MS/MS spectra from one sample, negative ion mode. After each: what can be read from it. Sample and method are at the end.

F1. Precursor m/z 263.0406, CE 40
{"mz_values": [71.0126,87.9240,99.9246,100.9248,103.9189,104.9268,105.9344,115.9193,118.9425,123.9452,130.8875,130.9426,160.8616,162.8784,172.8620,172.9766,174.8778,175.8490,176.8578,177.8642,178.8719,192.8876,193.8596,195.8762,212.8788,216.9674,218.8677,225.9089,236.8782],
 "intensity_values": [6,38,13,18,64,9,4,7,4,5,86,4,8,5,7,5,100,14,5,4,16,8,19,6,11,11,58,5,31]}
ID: Reads as inorganic or metal-containing ion. (p = 0.80) The spectrum may be mixed. Observed at 9 s.

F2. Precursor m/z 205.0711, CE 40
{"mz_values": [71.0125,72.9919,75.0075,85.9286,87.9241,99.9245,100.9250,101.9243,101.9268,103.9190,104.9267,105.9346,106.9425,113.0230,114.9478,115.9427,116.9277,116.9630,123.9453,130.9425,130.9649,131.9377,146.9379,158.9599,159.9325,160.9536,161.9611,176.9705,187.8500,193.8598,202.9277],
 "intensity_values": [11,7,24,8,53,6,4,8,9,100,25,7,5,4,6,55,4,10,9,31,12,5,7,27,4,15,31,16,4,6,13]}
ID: Tentative composition C8H13O6-. Some main peaks are unassigned, so the spectrum may be mixed. The spectrum may be mixed. Observed at 9 s.

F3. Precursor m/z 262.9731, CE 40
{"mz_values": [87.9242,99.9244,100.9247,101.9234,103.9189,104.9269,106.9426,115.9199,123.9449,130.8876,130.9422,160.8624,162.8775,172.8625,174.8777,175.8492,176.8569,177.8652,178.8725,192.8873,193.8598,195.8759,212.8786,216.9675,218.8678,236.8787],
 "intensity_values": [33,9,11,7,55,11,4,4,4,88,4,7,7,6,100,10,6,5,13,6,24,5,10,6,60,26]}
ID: Reads as inorganic or metal-containing ion. (p = 0.65) The spectrum may be mixed. Observed at 10 s.

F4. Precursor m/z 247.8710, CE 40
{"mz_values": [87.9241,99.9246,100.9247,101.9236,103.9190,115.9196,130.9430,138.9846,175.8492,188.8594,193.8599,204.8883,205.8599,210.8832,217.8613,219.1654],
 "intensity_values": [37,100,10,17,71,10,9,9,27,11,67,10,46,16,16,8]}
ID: Reads as inorganic or metal-containing ion. (p = 0.65) The spectrum may be mixed. Observed at 10 s.

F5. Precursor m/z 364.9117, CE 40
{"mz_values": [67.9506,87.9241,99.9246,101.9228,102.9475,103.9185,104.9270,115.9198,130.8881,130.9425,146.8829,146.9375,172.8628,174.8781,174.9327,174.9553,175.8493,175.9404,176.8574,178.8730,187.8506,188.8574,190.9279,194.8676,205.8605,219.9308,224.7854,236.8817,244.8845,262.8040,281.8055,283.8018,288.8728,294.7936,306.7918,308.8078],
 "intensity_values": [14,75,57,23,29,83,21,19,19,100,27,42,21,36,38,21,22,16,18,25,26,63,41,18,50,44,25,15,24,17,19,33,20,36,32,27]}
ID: Reads as inorganic or metal-containing ion. (p = 0.65) The spectrum may be mixed. Observed at 10 s.

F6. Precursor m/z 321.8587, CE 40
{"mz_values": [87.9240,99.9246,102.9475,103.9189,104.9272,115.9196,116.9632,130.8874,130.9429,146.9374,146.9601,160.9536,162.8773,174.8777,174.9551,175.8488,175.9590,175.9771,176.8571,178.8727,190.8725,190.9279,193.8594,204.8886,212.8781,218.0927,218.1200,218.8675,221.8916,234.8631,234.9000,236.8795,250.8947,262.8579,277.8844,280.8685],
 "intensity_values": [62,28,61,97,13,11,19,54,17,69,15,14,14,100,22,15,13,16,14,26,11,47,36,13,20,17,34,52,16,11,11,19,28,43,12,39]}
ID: Reads as inorganic or metal-containing ion. (p = 0.65) The spectrum may be mixed. Observed at 11 s.

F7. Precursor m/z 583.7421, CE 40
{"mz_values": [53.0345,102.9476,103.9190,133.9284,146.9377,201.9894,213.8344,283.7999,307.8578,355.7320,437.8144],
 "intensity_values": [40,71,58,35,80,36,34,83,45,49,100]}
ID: Reads as inorganic or metal-containing ion. (p = 0.65). Observed at 12 s.

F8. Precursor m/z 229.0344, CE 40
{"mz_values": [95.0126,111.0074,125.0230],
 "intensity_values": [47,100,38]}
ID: Tentative composition C9H9O7-. (p = 0.77) The spectrum may be mixed. Observed at 21 s.
Fragment ions: 125.0230 C6H5O3- | 111.0074 C5H3O3- | 95.0126 C5H3O2-

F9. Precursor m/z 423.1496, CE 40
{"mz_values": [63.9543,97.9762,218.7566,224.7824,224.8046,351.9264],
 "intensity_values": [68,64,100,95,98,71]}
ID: Tentative composition C17H27O12-. This ion alone may not settle the call. Some main peaks are unassigned, so the spectrum may be mixed. Observed at 23 s.

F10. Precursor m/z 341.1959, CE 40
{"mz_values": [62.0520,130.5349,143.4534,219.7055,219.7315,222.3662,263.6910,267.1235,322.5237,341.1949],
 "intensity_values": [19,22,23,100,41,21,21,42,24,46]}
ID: Tentative composition C16H28F3O4-. This ion alone may not settle the call. Some main peaks are unassigned, so the spectrum may be mixed. Observed at 24 s.

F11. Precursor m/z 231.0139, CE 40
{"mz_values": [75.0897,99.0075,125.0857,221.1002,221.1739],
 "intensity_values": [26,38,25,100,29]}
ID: Tentative composition C8H7O8-. This ion alone may not settle the call. The spectrum may be mixed. Observed at 26 s.

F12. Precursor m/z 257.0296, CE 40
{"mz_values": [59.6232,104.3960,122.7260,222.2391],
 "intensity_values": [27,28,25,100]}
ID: Tentative composition C10H9O8-. This ion alone may not settle the call. Some main peaks are unassigned, so the spectrum may be mixed. The spectrum may be mixed. Observed at 31 s.

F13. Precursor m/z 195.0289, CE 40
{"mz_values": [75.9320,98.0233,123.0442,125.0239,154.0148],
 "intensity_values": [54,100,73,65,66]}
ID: Tentative composition C9H7O5-. The spectrum may be mixed. Observed at 32 s.

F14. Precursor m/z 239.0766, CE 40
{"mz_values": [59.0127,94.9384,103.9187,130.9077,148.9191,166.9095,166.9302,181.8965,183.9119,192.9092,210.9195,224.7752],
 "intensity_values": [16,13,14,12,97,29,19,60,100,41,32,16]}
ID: No confident match or formula. The spectrum may be mixed. Observed at 35 s.

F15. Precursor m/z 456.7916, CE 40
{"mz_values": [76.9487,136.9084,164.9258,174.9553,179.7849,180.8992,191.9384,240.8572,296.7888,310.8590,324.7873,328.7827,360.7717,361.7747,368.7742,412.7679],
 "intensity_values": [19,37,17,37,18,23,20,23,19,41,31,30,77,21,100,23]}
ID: Reads as inorganic or metal-containing ion. (p = 0.65) The spectrum may be mixed. Observed at 39 s.

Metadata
Organism: Edwardsiella tarda
MS platform: Agilent 6470A
Medium: M9 minimal medium
Treatment: exogenous L-arginine
Strain: ATCC 15947
Material: Bacterial cells
Time: 5 h
This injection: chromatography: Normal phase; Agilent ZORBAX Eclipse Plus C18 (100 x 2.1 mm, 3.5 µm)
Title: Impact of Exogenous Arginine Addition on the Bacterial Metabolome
